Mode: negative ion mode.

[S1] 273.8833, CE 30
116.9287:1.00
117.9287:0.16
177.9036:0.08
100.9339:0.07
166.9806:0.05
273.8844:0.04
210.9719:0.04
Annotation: Reads as inorganic or metal-containing ion. The spectrum may be mixed. It comes off at 316 s.

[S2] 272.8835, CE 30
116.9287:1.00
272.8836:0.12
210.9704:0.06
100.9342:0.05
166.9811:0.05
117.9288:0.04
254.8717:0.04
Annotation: Reads as inorganic or metal-containing ion. The spectrum may be mixed. It comes off at 315 s.

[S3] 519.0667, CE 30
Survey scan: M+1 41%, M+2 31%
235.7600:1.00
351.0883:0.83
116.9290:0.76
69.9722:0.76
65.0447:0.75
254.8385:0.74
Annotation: Reads as inorganic or metal-containing ion. It comes off at 315 s.

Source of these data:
Instrument: Thermo Orbitrap Exploris 120
Preparation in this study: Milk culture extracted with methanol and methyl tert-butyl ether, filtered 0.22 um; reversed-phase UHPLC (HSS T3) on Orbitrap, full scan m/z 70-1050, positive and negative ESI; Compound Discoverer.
Sample metadata: group: psychrophile; treatment: psychrophilic isolate inoculated, 6.5 C for 10 days; method: negative ion mode; material: sterilized milk culture; strain: isolate D73
Project: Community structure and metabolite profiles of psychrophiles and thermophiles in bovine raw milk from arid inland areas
